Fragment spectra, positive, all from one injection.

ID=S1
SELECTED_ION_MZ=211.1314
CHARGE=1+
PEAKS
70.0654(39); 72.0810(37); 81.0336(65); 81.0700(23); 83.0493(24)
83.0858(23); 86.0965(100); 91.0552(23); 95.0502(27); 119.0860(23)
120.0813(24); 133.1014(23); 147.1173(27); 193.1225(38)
By mass alone: 147.1173 C11H15+, 133.1014 C10H13+, 119.0860 C9H11+, 86.0965 C5H12N+, 83.0858 C6H11+, 81.0700 C6H9+, 72.0810 C4H10N+. Possible markers: 86.0965 (leucine or isoleucine immonium). Retention time: 118 s.

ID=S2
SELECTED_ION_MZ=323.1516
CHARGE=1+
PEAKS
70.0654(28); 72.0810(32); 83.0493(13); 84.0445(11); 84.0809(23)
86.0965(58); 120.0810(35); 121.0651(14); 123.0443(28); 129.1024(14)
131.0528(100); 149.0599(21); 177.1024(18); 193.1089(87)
By mass alone: 121.0651 C8H9O+, 120.0810 C8H10N+, 86.0965 C5H12N+, 84.0809 C5H10N+, 84.0445 C4H6NO+, 72.0810 C4H10N+, 70.0654 C4H8N+. Possible markers: 120.0810 (phenylalanine immonium), 86.0965 (leucine or isoleucine immonium), 84.0809 (lysine or pipecolate immonium). Retention time: 121 s.

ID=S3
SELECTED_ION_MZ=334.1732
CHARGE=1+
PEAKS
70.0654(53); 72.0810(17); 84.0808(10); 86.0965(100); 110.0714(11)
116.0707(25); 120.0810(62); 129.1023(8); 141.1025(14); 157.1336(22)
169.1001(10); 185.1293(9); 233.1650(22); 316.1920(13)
By mass alone: 120.0810 C8H10N+, 116.0707 C5H10NO2+, 86.0965 C5H12N+, 84.0808 C5H10N+, 72.0810 C4H10N+, 70.0654 C4H8N+. Possible markers: 120.0810 (phenylalanine immonium), 86.0965 (leucine or isoleucine immonium), 70.0654 (proline immonium). Retention time: 116 s.

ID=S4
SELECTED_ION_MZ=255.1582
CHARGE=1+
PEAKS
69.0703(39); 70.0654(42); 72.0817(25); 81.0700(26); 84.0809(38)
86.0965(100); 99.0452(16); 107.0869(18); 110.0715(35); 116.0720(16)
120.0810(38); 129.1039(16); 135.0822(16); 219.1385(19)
By mass alone: 120.0810 C8H10N+, 86.0965 C5H12N+, 84.0809 C5H10N+, 81.0700 C6H9+, 72.0817 C4H10N+, 70.0654 C4H8N+, 69.0703 C5H9+. Possible markers: 120.0810 (phenylalanine immonium), 86.0965 (leucine or isoleucine immonium), 84.0809 (lysine or pipecolate immonium). Retention time: 123 s.

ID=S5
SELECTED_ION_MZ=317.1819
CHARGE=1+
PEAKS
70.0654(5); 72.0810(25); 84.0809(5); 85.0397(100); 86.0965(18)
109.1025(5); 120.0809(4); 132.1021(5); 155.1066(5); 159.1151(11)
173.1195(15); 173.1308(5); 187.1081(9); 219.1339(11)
Ion formula probably C13H25N4O5+. Retention time: 117 s.
Annotated peaks: 219.1339 C9H19N2O4+ (C4H6N2O lost); 187.1081 C8H15N2O3+; 173.1195 C12H15N+•; 155.1066 C9H15O2+; 132.1021 C6H14NO2+; 120.0809 C8H10N+; 86.0965 C5H12N+; 85.0397 C3H5N2O+; 84.0809 C5H10N+; 72.0810 C4H10N+; 70.0654 C4H8N+

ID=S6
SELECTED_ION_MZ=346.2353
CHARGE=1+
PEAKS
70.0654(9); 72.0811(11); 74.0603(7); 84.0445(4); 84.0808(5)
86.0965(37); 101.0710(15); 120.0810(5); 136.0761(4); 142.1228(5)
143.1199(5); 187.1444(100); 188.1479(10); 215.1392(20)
[M+H]+ of C16H31N3O5; a weak lead is Thr-Leu-Ile, CCC(C)C(NC(=O)C(CC(C)C)NC(=O)C(N)C(C)O)C(=O)O or something close to it. Likely class: Polypeptides. Retention time: 126 s.
Annotated peaks: 215.1392 C10H19N2O3+; 187.1444 C9H19N2O2+; 142.1228 C8H16NO+; 120.0810 C8H10N+; 101.0710 C4H9N2O+; 86.0965 C5H12N+; 84.0808 C5H10N+; 84.0445 C4H6NO+; 74.0603 C3H8NO+; 72.0811 C4H10N+; 70.0654 C4H8N+
Chance of each structure for C16H31N3O5 [M+H]+: Thr-Ile-Ile, CCC(C)C(NC(=O)C(NC(=O)C(N)C(C)O)C(C)CC)C(=O)O 0.13; Thr-Ile-Leu, CCC(C)C(NC(=O)C(N)C(C)O)C(=O)NC(CC(C)C)C(=O)O 0.07; Thr-Leu-Ile, CCC(C)C(NC(=O)C(CC(C)C)NC(=O)C(N)C(C)O)C(=O)O 0.05; not listed 0.75

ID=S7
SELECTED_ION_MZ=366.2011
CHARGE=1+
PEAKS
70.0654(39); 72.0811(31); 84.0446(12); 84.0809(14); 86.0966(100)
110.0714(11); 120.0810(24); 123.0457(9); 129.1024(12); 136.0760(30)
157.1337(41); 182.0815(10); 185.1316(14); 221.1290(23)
[M+H]+ of C18H27N3O5; a weak lead is Leu-Ala-Tyr, CC(C)CC(N)C(=O)NC(C)C(=O)NC(Cc1ccc(O)cc1)C(=O)O or something close to it. Likely class: Polypeptides. Retention time: 122 s.
Annotated peaks: 221.1290 C12H17N2O2+; 185.1316 C14H17+; 182.0815 C9H12NO3+; 157.1337 C8H17N2O+; 136.0760 C8H10NO+; 129.1024 C6H13N2O+; 120.0810 C8H10N+; 110.0714 C5H8N3+; 86.0966 C5H12N+; 84.0809 C5H10N+; 84.0446 C4H6NO+; 72.0811 C4H10N+; 70.0654 C4H8N+

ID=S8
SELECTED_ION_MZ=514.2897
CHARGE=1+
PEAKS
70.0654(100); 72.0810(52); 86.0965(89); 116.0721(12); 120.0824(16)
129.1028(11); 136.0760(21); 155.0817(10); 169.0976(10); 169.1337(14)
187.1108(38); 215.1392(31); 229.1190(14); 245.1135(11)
Ion formula probably C23H40N5O8+. A better scan would help confirm this. Retention time: 126 s.
Annotated peaks: 245.1135 C10H17N2O5+; 229.1190 C10H17N2O4+; 215.1392 C10H19N2O3+; 169.1337 C9H17N2O+; 169.0976 C8H13N2O2+; 155.0817 C7H11N2O2+; 136.0760 C8H10NO+; 129.1028 C6H13N2O+; 86.0965 C5H12N+; 72.0810 C4H10N+; 70.0654 C4H8N+

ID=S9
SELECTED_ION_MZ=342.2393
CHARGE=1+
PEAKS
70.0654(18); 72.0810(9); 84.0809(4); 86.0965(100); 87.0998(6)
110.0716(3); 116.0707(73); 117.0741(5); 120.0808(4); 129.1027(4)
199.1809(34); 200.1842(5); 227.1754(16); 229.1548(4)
[M+H]+ of C17H31N3O4; a weak lead is Ile-Ile-Pro, CCC(C)C(N)C(=O)NC(C(=O)N1CCCC1C(=O)O)C(C)CC or something close to it. Retention time: 123 s.
Annotated peaks: 227.1754 C12H23N2O2+; 199.1809 C11H23N2O+; 129.1027 C6H13N2O+; 116.0707 C5H10NO2+; 86.0965 C5H12N+; 72.0810 C4H10N+; 70.0654 C4H8N+
Chance of each structure for C17H31N3O4 [M+H]+: Ile-Ile-Pro, CCC(C)C(N)C(=O)NC(C(=O)N1CCCC1C(=O)O)C(C)CC 0.25; Ile-Leu-Pro, CCC(C)C(N)C(=O)NC(CC(C)C)C(=O)N1CCCC1C(=O)O 0.08; Leu-Ile-Pro, CCC(C)C(NC(=O)C(N)CC(C)C)C(=O)N1CCCC1C(=O)O 0.05; Leu-Leu-Pro, CC(C)CC(N)C(=O)NC(CC(C)C)C(=O)N1CCCC1C(=O)O 0.05; not listed 0.57

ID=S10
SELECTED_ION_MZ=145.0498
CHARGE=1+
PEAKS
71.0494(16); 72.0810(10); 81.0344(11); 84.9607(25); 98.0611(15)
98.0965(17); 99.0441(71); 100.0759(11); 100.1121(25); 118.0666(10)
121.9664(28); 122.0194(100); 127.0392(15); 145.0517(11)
Composition C6H9O4+; not identified further. Much of the strong signal is not assigned to this ion. Retention time: 125 s.

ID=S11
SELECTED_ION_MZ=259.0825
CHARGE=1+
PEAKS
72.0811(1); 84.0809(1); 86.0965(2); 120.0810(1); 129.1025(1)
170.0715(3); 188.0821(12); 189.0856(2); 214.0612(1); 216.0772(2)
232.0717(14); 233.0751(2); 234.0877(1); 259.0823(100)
Likely formula C12H10N4O3 ([M+H]+, ion C12H11N4O3+). Retention time: 121 s.
Annotated peaks: 259.0823 C12H11N4O3+ precursor; 232.0717 C11H10N3O3+ (HCN lost); 216.0772 C11H10N3O2+ (HNCO lost); 214.0612 C11H8N3O2+ (CH3NO lost); 188.0821 C10H10N3O+ (C2HNO2 lost); 170.0715 C10H8N3+ (C2H3NO3 lost)
Chance of each structure for C12H10N4O3 [M+H]+: 11-hydroxylumichrome, Cc1cc2nc3[nH]c(=O)[nH]c(=O)c3nc2cc1CO 0.17; 8-methoxy-7-methyl-1H-benzo[g]pteridine-2,4-dione, COc1cc2nc3[nH]c(=O)[nH]c(=O)c3nc2cc1C 0.04; 8-(hydroxymethyl)-7-methyl-1H-benzo[g]pteridine-2,4-dione, Cc1cc2nc3c(=O)[nH]c(=O)nc-3[nH]c2cc1CO (in silico) 0.03; not listed 0.76

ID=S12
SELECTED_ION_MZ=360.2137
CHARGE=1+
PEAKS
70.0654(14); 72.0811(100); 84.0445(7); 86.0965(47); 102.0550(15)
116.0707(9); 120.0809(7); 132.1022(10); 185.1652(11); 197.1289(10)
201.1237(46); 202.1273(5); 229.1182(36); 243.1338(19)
Likely formula C16H29N3O6 ([M+H]+, ion C16H30N3O6+). Retention time: 122 s.
Annotated peaks: 243.1338 C11H19N2O4+; 229.1182 C10H17N2O4+; 201.1237 C9H17N2O3+; 197.1289 C10H17N2O2+; 185.1652 C10H21N2O+; 132.1022 C6H14NO2+; 120.0809 C8H10N+; 116.0707 C5H10NO2+; 102.0550 C4H8NO2+; 86.0965 C5H12N+; 84.0445 C4H6NO+; 72.0811 C4H10N+; 70.0654 C4H8N+
Chance of each structure for C16H29N3O6 [M+H]+: Val-Glu-Ile, CCC(C)C(NC(=O)C(CCC(=O)O)NC(=O)C(N)C(C)C)C(=O)O 0.07; Glu-Val-Ile, CCC(C)C(NC(=O)C(NC(=O)C(N)CCC(=O)O)C(C)C)C(=O)O 0.03; not listed 0.90

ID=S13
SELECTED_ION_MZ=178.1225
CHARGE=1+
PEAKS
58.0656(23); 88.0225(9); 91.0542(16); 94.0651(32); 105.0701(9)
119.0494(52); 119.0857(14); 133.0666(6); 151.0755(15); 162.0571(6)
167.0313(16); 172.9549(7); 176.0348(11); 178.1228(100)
Likely formula C11H15NO ([M+H]+, ion C11H16NO+). Retention time: 119 s.
Annotated peaks: 178.1228 C11H16NO+ precursor; 119.0857 C9H11+ (C2H5NO lost); 119.0494 C8H7O+ (C3H9N lost); 105.0701 C8H9+ (C3H7NO lost); 94.0651 C6H8N+ (C5H8O lost); 91.0542 C7H7+ (C4H9NO lost); 58.0656 C3H8N+

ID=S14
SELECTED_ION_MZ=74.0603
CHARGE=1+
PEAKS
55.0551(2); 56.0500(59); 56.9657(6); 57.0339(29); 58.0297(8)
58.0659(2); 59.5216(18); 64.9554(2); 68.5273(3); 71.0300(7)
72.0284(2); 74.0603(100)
Likely formula C3H7NO ([M+H]+, ion C3H8NO+). Retention time: 116 s.
Annotated peaks: 74.0603 C3H8NO+ precursor; 58.0297 C2H4NO+ (CH4 lost); 57.0339 C3H5O+ (NH3 lost); 56.0500 C3H6N+ (H2O lost)
Chance of each structure for C3H7NO [M+H]+: Aminoacetone, CC(=O)CN 0.27; Propanamide, CCC(N)=O 0.04; 3-Aminopropanal, NCCC=O 0.03; not listed 0.66

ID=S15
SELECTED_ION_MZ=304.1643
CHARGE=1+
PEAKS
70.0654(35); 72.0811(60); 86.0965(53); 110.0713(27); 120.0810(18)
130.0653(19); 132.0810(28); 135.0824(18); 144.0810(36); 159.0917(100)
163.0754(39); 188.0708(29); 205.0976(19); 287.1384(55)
[M+H]+ of C16H21N3O3; probably Val-trp, CC(C)C(N)C(=O)NC(Cc1c[nH]c2ccccc12)C(=O)O or a near isomer. Retention time: 120 s.
Annotated peaks: 287.1384 C16H19N2O3+ (NH3 lost); 205.0976 C11H13N2O2+ (C5H9NO lost); 188.0708 C11H10NO2+; 163.0754 C10H11O2+; 159.0917 C10H11N2+; 144.0810 C10H10N+; 132.0810 C9H10N+; 130.0653 C9H8N+; 120.0810 C8H10N+; 110.0713 C5H8N3+; 86.0965 C5H12N+; 72.0811 C4H10N+; 70.0654 C4H8N+
Chance of each structure for C16H21N3O3 [M+H]+: Val-trp, CC(C)C(N)C(=O)NC(Cc1c[nH]c2ccccc12)C(=O)O 0.71; tryptophylvaline, CC(C)C(NC(=O)C(N)Cc1c[nH]c2ccccc12)C(=O)O 0.04; 2-(2-aminopentanoylamino)-3-(1H-indol-3-yl)propanoic acid, CCCC(N)C(=O)NC(Cc1c[nH]c2ccccc12)C(=O)O 0.03; not listed 0.22

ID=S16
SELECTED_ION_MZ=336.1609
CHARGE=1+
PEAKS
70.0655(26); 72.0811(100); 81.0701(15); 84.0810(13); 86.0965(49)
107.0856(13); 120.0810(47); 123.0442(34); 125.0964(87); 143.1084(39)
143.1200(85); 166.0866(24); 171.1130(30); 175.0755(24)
By mass alone: 120.0810 C8H10N+, 107.0856 C8H11+, 86.0965 C5H12N+, 84.0810 C5H10N+, 81.0701 C6H9+, 72.0811 C4H10N+, 70.0655 C4H8N+. Possible markers: 120.0810 (phenylalanine immonium), 86.0965 (leucine or isoleucine immonium), 70.0655 (proline immonium). Retention time: 128 s.

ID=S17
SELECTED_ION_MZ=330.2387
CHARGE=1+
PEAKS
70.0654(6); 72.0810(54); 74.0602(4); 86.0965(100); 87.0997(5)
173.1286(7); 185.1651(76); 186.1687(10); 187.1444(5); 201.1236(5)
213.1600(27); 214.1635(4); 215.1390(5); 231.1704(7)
Likely formula C16H31N3O4 ([M+H]+, ion C16H32N3O4+). Retention time: 117 s.
Annotated peaks: 231.1704 C11H23N2O3+ (C5H9NO lost); 215.1390 C10H19N2O3+; 213.1600 C11H21N2O2+; 201.1236 C9H17N2O3+; 187.1444 C9H19N2O2+; 185.1651 C10H21N2O+; 173.1286 C8H17N2O2+; 86.0965 C5H12N+; 74.0602 C3H8NO+; 72.0810 C4H10N+; 70.0654 C4H8N+
Chance of each structure for C16H31N3O4 [M+H]+: Leu-Val-Val, CC(C)CC(N)C(=O)NC(C(=O)NC(C(=O)O)C(C)C)C(C)C 0.11; Ile-Val-Val, CCC(C)C(N)C(=O)NC(C(=O)NC(C(=O)O)C(C)C)C(C)C 0.05; Val-Ile-Val, CCC(C)C(NC(=O)C(N)C(C)C)C(=O)NC(C(=O)O)C(C)C 0.05; Val-Leu-Val, CC(C)CC(NC(=O)C(N)C(C)C)C(=O)NC(C(=O)O)C(C)C 0.03; not listed 0.76

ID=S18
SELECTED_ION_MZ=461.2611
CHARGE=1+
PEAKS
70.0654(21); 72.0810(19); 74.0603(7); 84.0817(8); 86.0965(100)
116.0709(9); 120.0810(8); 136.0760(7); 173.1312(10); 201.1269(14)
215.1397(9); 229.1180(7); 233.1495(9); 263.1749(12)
Likely formula C20H36N4O8 ([M+H]+, ion C20H37N4O8+). A better scan would help confirm this. Retention time: 124 s.
Annotated peaks: 263.1749 C15H23N2O2+; 233.1495 C10H21N2O4+; 229.1180 C10H17N2O4+; 215.1397 C10H19N2O3+; 201.1269 C14H17O+; 136.0760 C8H10NO+; 120.0810 C8H10N+; 116.0709 C5H10NO2+; 86.0965 C5H12N+; 84.0817 C5H10N+; 74.0603 C3H8NO+; 72.0810 C4H10N+; 70.0654 C4H8N+

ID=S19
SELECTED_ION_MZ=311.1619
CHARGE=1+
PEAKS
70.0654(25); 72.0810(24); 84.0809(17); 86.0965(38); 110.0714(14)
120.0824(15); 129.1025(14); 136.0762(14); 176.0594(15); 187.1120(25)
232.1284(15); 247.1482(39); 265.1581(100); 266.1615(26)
By mass alone: 136.0762 C8H10NO+, 129.1025 C6H13N2O+, 86.0965 C5H12N+, 84.0809 C5H10N+, 72.0810 C4H10N+, 70.0654 C4H8N+. Possible markers: 86.0965 (leucine or isoleucine immonium), 84.0809 (lysine or pipecolate immonium), 70.0654 (proline immonium). Retention time: 119 s.

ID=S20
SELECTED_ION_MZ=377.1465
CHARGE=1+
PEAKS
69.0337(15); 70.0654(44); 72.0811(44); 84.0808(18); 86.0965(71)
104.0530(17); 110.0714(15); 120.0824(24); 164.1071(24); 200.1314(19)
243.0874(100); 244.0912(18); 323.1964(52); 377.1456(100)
[M+H]+ of C17H20N4O6, probably Riboflavin, Cc1cc2nc3c(=O)[nH]c(=O)nc-3n(CC(O)C(O)C(O)CO)c2cc1C. Likely class: Pteridines and derivatives. Retention time: 127 s.
Annotated peaks: 377.1456 C17H21N4O6+ precursor; 200.1314 C13H16N2+•; 164.1071 C10H14NO+; 110.0714 C5H8N3+; 86.0965 C5H12N+; 84.0808 C5H10N+; 72.0811 C4H10N+; 70.0654 C4H8N+; 69.0337 C4H5O+
Chance of each structure for C17H20N4O6 [M+H]+: Riboflavin, Cc1cc2nc3c(=O)[nH]c(=O)nc-3n(CC(O)C(O)C(O)CO)c2cc1C 0.80; Cc1cc2nc3[nH]c(=O)n(CC(O)C(O)C(O)CO)c(=O)c3nc2cc1C 0.04; not listed 0.16

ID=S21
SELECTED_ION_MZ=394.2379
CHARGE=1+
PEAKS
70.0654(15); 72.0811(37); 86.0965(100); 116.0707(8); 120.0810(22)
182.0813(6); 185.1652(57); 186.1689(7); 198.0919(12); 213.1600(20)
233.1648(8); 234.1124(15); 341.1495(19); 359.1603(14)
By mass alone: 120.0810 C8H10N+, 116.0707 C5H10NO2+, 86.0965 C5H12N+, 72.0811 C4H10N+, 70.0654 C4H8N+. Possible markers: 120.0810 (phenylalanine immonium), 86.0965 (leucine or isoleucine immonium), 70.0654 (proline immonium). Retention time: 122 s.

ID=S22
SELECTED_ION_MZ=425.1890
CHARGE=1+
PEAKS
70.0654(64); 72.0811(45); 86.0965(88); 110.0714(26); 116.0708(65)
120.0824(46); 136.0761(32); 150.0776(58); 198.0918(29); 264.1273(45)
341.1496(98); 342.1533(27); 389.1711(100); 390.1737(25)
Likely formula C20H28N2O8 ([M+H]+, ion C20H29N2O8+). Likely class: Carboxylic acids and derivatives. Retention time: 120 s.
Annotated peaks: 389.1711 C20H25N2O6+ (2 H2O lost); 341.1496 C19H21N2O4+ (CH8O4 lost); 264.1273 C17H16N2O+•; 198.0918 C13H12NO+; 136.0761 C8H10NO+; 116.0708 C5H10NO2+; 86.0965 C5H12N+; 72.0811 C4H10N+; 70.0654 C4H8N+
Chance of each structure for C20H28N2O8 [M+H]+: O=C(CNC(Cc1ccccc1)C(=O)N1CCCC1C(=O)O)C(O)C(O)C(O)CO (in silico) 0.12; O=C(O)C1CCCN1C(=O)C(Cc1ccccc1)NCC1(O)OC(CO)C(O)C1O (in silico) 0.04; not listed 0.84

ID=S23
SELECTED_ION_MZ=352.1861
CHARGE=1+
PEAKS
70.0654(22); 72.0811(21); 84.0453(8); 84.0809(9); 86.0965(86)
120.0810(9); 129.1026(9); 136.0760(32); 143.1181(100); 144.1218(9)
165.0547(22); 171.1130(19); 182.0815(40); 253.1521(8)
[M+H]+ of C17H25N3O5; a weak lead is Gly-Ile-Tyr, CCC(C)C(NC(=O)CN)C(=O)NC(Cc1ccc(O)cc1)C(=O)O or something close to it. Retention time: 115 s.
Annotated peaks: 182.0815 C9H12NO3+; 171.1130 C8H15N2O2+; 165.0547 C9H9O3+; 143.1181 C7H15N2O+; 136.0760 C8H10NO+; 129.1026 C6H13N2O+; 120.0810 C8H10N+; 86.0965 C5H12N+; 84.0809 C5H10N+; 84.0453 C4H6NO+; 72.0811 C4H10N+; 70.0654 C4H8N+
Chance of each structure for C17H25N3O5 [M+H]+: Gly-Leu-Tyr, CC(C)CC(NC(=O)CN)C(=O)NC(Cc1ccc(O)cc1)C(=O)O 0.07; Gly-Ile-Tyr, CCC(C)C(NC(=O)CN)C(=O)NC(Cc1ccc(O)cc1)C(=O)O 0.06; Ile-Gly-Tyr, CCC(C)C(N)C(=O)NCC(=O)NC(Cc1ccc(O)cc1)C(=O)O 0.06; Leu-Gly-Tyr, CC(C)CC(N)C(=O)NCC(=O)NC(Cc1ccc(O)cc1)C(=O)O 0.05; not listed 0.76

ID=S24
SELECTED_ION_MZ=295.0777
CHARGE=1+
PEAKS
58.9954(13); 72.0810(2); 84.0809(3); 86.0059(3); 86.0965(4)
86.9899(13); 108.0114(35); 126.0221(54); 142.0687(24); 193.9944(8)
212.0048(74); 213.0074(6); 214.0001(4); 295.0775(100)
Likely formula C10H18N2O4S2 ([M+H]+, ion C10H19N2O4S2+). Retention time: 122 s.
Annotated peaks: 295.0775 C10H19N2O4S2+ precursor; 214.0001 C8H8NO2S2+ (C2H11NO2 lost); 212.0048 C5H10NO4S2+ (C5H9N lost); 193.9944 C5H8NO3S2+; 142.0687 C7H12NS+; 126.0221 C2H8NO3S+; 108.0114 C2H6NO2S+; 86.9899 C3H3OS+; 86.0965 C5H12N+; 86.0059 C3H4NS+; 84.0809 C5H10N+; 58.9954 C2H3S+
Chance of each structure for C10H18N2O4S2 [M+H]+: CCC(C)C1=NC(C(=O)NCCS(=O)(=O)O)CS1 0.48; not listed 0.52

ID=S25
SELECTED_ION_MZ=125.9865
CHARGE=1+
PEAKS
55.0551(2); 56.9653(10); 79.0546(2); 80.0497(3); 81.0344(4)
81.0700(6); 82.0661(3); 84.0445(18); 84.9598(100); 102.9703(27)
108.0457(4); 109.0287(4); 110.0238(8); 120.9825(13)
Probably not a sample metabolite as such: calcium adduct ion, CaC3H4NO2+. Retention time: 128 s.

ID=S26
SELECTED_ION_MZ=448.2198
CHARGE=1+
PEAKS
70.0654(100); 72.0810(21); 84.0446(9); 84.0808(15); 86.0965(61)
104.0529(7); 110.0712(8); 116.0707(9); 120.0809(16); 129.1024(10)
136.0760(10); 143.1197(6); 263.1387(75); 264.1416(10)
Ion formula probably C21H30N5O6+. Retention time: 124 s.
Annotated peaks: 263.1387 C14H19N2O3+; 136.0760 C8H10NO+; 129.1024 C6H13N2O+; 120.0809 C8H10N+; 116.0707 C5H10NO2+; 110.0712 C5H8N3+; 86.0965 C5H12N+; 84.0808 C5H10N+; 84.0446 C4H6NO+; 72.0810 C4H10N+; 70.0654 C4H8N+

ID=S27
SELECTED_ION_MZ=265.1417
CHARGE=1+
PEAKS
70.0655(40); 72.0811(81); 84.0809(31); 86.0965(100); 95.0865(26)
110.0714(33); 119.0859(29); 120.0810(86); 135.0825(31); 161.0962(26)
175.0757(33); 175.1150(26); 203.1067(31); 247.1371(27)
By mass alone: 120.0810 C8H10N+, 95.0865 C7H11+, 86.0965 C5H12N+, 84.0809 C5H10N+, 72.0811 C4H10N+, 70.0655 C4H8N+. Possible markers: 120.0810 (phenylalanine immonium), 86.0965 (leucine or isoleucine immonium), 84.0809 (lysine or pipecolate immonium). Retention time: 126 s.

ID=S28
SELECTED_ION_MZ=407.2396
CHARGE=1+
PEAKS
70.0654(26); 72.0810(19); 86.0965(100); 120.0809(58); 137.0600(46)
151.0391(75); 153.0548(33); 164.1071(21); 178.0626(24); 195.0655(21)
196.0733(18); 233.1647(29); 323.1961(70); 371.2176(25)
Neutral losses: 2 H2O to 371.2176. By mass alone: 120.0809 C8H10N+, 86.0965 C5H12N+, 72.0810 C4H10N+, 70.0654 C4H8N+. Possible markers: 120.0809 (phenylalanine immonium), 86.0965 (leucine or isoleucine immonium), 70.0654 (proline immonium). Retention time: 119 s.

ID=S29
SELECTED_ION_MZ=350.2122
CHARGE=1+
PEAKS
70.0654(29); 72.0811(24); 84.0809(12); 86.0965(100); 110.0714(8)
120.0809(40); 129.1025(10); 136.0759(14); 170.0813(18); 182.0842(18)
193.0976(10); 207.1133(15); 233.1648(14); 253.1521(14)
By mass alone: 120.0809 C8H10N+, 86.0965 C5H12N+, 84.0809 C5H10N+, 72.0811 C4H10N+, 70.0654 C4H8N+. Possible markers: 120.0809 (phenylalanine immonium), 86.0965 (leucine or isoleucine immonium), 70.0654 (proline immonium). Retention time: 123 s.

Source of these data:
Source: Mus musculus
MS platform: Q-Exactive
Preparation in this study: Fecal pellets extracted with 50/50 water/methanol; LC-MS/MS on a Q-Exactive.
Genotype: LDLR knockout
Cage: 2
Dose: 8 weeks
Extract: 50/50 water/methanol
Time: collection 17
Material: feces
Treatment: intermittent hypoxia (IHH)
Setting: In chamber
Latitude and longitude as deposited: 32.84 N, 117.26 W
Medium: high-fat diet
Title: Mouse Fecal Metabolites
Repository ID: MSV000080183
